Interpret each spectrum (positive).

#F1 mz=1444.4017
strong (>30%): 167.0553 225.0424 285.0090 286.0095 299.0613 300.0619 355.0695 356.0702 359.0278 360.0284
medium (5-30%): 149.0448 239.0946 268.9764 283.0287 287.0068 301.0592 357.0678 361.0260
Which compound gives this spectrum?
Reads as siloxane background ion. Confidence 0.95. Retention time: 11.6 min.

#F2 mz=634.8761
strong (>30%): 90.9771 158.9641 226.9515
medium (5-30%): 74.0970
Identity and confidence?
Reads as inorganic or metal-containing ion. Confidence 0.80. Retention time: 11.6 min.

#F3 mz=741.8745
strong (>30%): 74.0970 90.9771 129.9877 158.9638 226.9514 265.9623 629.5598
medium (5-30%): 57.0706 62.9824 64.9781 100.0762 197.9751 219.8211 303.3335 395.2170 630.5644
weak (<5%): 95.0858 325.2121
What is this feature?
Small ions: 100.0762 C5H10NO+, 74.0970 C4H12N+. Retention time: 11.7 min.

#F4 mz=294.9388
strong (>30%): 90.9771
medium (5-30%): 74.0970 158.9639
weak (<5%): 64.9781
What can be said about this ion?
Reads as inorganic or metal-containing ion. Confidence 0.80. Retention time: 11.7 min.

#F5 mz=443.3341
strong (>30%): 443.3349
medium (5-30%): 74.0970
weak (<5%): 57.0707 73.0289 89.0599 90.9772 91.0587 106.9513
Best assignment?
The ion is C23H48NaO6+. This ion alone may not settle the call. Retention time: 11.7 min.

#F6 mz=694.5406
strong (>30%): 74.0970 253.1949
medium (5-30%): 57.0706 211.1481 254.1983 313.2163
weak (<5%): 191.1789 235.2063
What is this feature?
Formula candidates: C44H72NO5+, score 0.76. Assuming C44H72NO5+: fragment formulas: 313.2163 C21H29O2+, 253.1949 C19H25+, 235.2063 C16H27O+, 211.1481 C16H19+, 191.1789 C14H23+, 57.0706 C4H9+. Retention time: 11.7 min.

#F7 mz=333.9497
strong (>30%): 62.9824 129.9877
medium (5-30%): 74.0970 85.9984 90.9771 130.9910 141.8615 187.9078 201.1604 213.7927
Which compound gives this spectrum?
Reads as inorganic or metal-containing ion. Confidence 0.80. Retention time: 11.7 min.

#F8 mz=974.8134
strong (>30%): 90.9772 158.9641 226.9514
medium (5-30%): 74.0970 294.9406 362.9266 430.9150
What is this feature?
Probably not a sample metabolite as such: salt cluster ion, C14H10O24F6Na13+. Confidence 0.88. Retention time: 11.7 min.

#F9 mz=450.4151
strong (>30%): 74.0970 89.0602
medium (5-30%): 57.0706 [C4H9+] 75.1003 133.0859 239.1488
Best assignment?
Ion formula probably C25H56NO5+. Confidence 0.66. Retention time: 11.7 min.

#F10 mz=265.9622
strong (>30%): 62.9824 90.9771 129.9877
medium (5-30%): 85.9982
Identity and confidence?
Reads as inorganic or metal-containing ion. Confidence 0.80. Retention time: 11.7 min.

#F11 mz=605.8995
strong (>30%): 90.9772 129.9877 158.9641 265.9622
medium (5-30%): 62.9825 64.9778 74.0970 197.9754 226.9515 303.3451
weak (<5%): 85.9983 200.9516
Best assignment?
Reads as inorganic or metal-containing ion. Confidence 0.80. Retention time: 11.7 min.

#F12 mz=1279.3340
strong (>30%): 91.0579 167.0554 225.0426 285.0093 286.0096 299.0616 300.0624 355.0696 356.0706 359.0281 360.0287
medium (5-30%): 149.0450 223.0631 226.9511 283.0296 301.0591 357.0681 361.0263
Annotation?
Reads as siloxane background ion. Confidence 0.95. Retention time: 11.7 min.

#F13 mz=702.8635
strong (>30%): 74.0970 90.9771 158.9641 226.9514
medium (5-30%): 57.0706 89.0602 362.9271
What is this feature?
Small ions: 89.0602 C4H9O2+, 74.0970 C4H12N+. Retention time: 11.7 min.

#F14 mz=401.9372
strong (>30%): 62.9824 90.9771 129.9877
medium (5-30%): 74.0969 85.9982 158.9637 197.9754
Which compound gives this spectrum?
Reads as inorganic or metal-containing ion. Confidence 0.80. Retention time: 11.7 min.

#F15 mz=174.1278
strong (>30%): 174.1277 [C12H16N+ precursor]
medium (5-30%): 73.0291 118.0651 [C8H8N+ (C4H8 lost)] 132.0808 [C9H10N+ (C3H6 lost)] 159.1044 [C11H13N+•]
weak (<5%): 57.0340 57.0706 [C4H9+] 81.9008 102.0915 106.0655 [C7H8N+ (C5H8 lost)] 131.0734 133.0842 144.0807 [C10H10N+ (C2H6 lost)] 145.0881 [C10H11N+•] 146.0953 148.0967 158.0827 158.0966 [C11H12N+ (CH4 lost)]
Best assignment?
[M+H]+ of C12H15N, probably 2,2,4-Trimethyl-1,2-dihydroquinoline, CC1=CC(C)(C)Nc2ccccc21. Likely class: Quinolines and derivatives. Confidence 0.75. Retention time: 11.7 min.
Structure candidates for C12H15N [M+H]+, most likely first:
2,2,4-Trimethyl-1,2-dihydroquinoline, CC1=CC(C)(C)Nc2ccccc21 (0.75)
none of these (0.25)

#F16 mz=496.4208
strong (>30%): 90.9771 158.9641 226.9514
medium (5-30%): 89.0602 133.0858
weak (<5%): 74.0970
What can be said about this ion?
Ion formula probably C26H58NO7+. Some main peaks are unassigned, so the spectrum may be mixed. Retention time: 11.7 min.

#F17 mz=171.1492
strong (>30%): 72.0450 [C3H6NO+ (C6H13N lost)] 89.0714 [C3H9N2O+ (C6H10 lost)] 132.0809 171.1492 [C9H19N2O+ precursor]
medium (5-30%): 55.0549 [C4H7+] 57.0704 [C4H9+] 62.9822 73.0289 83.0861 [C6H11+ (C3H8N2O lost)] 100.1120 [C6H14N+ (C3H5NO lost)] 102.0914 [C5H12NO+ (C4H7N lost)] 118.0655 131.0732 144.0810 145.0892 146.0962 158.0966 159.1044
Best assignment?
C9H19N2O+; most likely C9H18N2O as [M+H]+. No structure assigned. Confidence 0.81. Retention time: 11.7 min.
Structure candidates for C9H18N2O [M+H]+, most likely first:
3-Cyclohexyl-1,1-dimethylurea, CN(C)C(=O)NC1CCCCC1 (0.16)
none of these (0.84)

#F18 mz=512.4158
strong (>30%): 89.0602 [C4H9O2+] 133.0861
medium (5-30%): 57.0705 [C4H9+] 74.0971 87.0447 [C4H7O2+] 90.9771 158.9641 177.1124 [C8H17O4+] 217.1711 217.1983 256.2631 [C16H34NO+] 283.2624 327.2007
weak (<5%): 71.0860 [C5H11+] 257.2667 303.3348
What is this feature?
[M+NH4]+ of C26H54O8; a weak lead is Dodecylheptaglycol, CCCCCCCCCCCCOCCOCCOCCOCCOCCOCCOCCO or something close to it. Likely class: Organooxygen compounds. Confidence 0.58. Retention time: 11.7 min.
Structure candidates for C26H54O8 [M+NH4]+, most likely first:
Dodecylheptaglycol, CCCCCCCCCCCCOCCOCCOCCOCCOCCOCCOCCO (0.58)
none of these (0.42)

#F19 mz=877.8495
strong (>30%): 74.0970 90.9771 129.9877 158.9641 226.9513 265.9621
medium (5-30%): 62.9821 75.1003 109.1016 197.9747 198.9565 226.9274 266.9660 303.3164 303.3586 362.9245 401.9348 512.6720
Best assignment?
Small ions: 109.1016 C8H13+, 74.0970 C4H12N+. Retention time: 11.7 min.

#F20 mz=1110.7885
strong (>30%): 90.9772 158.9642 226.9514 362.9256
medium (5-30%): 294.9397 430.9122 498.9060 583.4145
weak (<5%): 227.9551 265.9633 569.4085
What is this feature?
Probably not a sample metabolite as such: salt cluster ion, C16H12O28F6Na15+. Confidence 0.89. Retention time: 11.7 min.

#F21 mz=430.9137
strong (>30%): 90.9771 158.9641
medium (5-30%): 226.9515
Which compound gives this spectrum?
Probably not a sample metabolite as such: salt cluster ion, C6H6O12Na7+. Confidence 0.84. Retention time: 11.7 min.

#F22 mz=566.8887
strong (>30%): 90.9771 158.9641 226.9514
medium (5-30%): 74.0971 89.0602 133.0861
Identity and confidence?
Reads as inorganic or metal-containing ion. Confidence 0.80. Retention time: 11.7 min.

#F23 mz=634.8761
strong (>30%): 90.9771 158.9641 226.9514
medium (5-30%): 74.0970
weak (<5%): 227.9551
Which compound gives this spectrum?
Reads as inorganic or metal-containing ion. Confidence 0.80. Retention time: 11.7 min.

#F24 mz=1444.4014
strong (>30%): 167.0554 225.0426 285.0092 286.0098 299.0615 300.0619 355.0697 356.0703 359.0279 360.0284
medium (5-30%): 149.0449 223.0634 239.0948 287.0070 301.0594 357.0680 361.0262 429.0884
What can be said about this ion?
Reads as siloxane background ion. Confidence 0.95. Retention time: 11.7 min.

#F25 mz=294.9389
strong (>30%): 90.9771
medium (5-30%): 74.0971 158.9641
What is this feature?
Reads as inorganic or metal-containing ion. Confidence 0.80. Retention time: 11.7 min.

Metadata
Source given for the study: environmental samples
Acquired on: Q Exactive HF
Preparation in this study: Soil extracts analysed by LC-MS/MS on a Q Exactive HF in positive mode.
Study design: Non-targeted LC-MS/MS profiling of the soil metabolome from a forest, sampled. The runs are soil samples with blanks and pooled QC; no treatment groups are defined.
Method: positive mode LC-MS/MS, Q Exactive HF
Setting: forest
Material: forest soil
Data set: Tuebingen Forest Soil Meta-Metabolome
